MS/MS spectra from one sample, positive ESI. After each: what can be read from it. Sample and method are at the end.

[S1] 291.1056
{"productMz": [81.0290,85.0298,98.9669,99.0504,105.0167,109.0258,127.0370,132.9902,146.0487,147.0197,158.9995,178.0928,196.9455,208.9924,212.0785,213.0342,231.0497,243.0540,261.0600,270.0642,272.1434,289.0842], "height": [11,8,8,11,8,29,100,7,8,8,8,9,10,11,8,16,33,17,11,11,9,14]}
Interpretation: The ion is C12H19O8+. This scan alone may not settle the call. Much of the strong signal is not assigned to this ion. It comes off at 1.3 min.

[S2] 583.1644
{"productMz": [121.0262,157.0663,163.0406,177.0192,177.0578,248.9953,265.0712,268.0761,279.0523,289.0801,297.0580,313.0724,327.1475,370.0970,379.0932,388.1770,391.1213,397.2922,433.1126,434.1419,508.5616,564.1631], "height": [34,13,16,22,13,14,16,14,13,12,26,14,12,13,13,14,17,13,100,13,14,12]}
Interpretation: The ion is C26H31O15+. This scan alone may not settle the call. It comes off at 1.6 min.

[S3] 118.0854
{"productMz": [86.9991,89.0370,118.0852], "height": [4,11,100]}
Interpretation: Tentative composition C5H12NO2+. This scan alone may not settle the call. It comes off at 2.1 min.

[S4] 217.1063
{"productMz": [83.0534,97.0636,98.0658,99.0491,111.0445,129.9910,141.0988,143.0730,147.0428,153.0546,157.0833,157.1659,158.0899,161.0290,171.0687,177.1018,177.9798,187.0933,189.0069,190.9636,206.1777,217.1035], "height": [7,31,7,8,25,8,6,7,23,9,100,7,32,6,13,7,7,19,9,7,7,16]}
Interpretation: The ion is C10H17O5+. Another ion of the same compound would help confirm this. Much of the strong signal is not assigned to this ion. It comes off at 2.9 min.

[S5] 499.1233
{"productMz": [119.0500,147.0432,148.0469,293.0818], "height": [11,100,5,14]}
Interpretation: Tentative composition C25H23O11+. It comes off at 2.9 min.
Assigned peaks: 119.0500 C8H7O+; 147.0432 C9H7O2+; 293.0818 C18H13O4+

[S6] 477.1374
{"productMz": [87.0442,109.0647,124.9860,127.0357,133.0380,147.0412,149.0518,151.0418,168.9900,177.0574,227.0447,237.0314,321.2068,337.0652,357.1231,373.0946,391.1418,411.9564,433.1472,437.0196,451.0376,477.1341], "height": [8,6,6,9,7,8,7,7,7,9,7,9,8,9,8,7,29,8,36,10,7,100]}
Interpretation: Tentative composition C21H26NaO11+. Another ion of the same compound would help confirm this. It comes off at 3.0 min.

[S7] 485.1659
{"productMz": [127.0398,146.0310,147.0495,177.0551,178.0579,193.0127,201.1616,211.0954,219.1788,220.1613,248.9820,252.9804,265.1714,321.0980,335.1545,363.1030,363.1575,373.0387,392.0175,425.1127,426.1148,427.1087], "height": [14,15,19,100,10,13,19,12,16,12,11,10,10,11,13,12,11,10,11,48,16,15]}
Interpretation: Tentative formulas, best first: C22H30KN4O4S+ 0.44. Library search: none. It comes off at 3.1 min.

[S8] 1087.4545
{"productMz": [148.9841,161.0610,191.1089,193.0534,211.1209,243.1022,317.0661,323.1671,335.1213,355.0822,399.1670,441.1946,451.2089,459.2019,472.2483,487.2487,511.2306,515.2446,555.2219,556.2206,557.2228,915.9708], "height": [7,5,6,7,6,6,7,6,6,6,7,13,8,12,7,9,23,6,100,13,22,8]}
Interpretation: Tentative composition C56H72NaO20+. Another ion of the same compound would help confirm this. Much of the strong signal is not assigned to this ion. It comes off at 3.5 min.

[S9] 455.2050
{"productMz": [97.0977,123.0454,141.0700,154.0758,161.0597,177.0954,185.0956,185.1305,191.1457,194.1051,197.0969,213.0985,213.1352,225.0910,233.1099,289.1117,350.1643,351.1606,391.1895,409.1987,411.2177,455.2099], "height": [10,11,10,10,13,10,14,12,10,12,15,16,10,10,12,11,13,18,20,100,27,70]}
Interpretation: Mass differences fit CH2O2 to 409.1987, CH2O2 + H2O to 391.1895. No confident formula. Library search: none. It comes off at 3.7 min.

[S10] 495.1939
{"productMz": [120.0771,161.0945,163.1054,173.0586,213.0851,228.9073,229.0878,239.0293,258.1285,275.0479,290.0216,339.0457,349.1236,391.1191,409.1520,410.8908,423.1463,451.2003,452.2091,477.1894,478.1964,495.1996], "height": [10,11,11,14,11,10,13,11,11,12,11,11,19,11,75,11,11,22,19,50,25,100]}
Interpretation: Tentative composition C26H32NaO8+. This scan alone may not settle the call. It comes off at 3.8 min.

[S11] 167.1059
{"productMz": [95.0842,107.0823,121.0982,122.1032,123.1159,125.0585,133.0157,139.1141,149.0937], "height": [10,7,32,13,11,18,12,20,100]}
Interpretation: Tentative composition C10H15O2+. This scan alone may not settle the call. It comes off at 3.8 min.

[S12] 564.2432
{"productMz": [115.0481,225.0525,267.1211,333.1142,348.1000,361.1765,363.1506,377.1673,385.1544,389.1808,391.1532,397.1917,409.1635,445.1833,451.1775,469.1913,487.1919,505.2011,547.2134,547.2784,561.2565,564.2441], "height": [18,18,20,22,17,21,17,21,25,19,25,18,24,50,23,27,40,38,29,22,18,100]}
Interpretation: Tentative composition C28H38NO11+. It comes off at 4.1 min.
Assigned peaks: 225.0525 C14H9O3+; 267.1211 C14H19O5+; 333.1142 C14H21O9+; 389.1808 C18H29O9+; 445.1833 C24H29O8+; 451.1775 C26H27O7+; 487.1919 C26H31O9+; 505.2011 C26H33O10+; 547.2134 C28H35O11+; 564.2441 C28H38NO11+ precursor

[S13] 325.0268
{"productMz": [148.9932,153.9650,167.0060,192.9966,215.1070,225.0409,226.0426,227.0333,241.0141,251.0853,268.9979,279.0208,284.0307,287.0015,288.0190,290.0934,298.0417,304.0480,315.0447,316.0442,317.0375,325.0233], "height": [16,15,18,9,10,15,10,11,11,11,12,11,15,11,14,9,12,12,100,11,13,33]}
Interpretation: Mass differences fit CH2O2 to 279.0208, C6H8O6 to 148.9932. No confident formula. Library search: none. It comes off at 4.8 min.

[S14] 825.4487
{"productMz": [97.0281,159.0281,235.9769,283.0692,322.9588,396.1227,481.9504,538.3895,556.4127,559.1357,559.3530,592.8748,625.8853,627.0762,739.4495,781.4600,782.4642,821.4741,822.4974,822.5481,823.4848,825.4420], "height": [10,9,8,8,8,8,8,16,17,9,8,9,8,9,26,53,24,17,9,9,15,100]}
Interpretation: Mass differences fit CO2 to 781.4600, C3H2O3 to 739.4495. No confident formula. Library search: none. It comes off at 4.8 min.

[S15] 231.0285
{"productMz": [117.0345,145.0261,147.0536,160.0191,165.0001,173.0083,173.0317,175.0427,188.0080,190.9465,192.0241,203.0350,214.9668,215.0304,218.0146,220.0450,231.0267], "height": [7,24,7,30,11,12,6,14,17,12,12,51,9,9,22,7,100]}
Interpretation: Tentative composition C12H7O5+. Much of the strong signal is not assigned to this ion. It comes off at 5.0 min.

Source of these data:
Organism: Citrus medica
MS platform: maXis 4G
Strain: Citron
Material: leaf
Extract: ethanol
Project: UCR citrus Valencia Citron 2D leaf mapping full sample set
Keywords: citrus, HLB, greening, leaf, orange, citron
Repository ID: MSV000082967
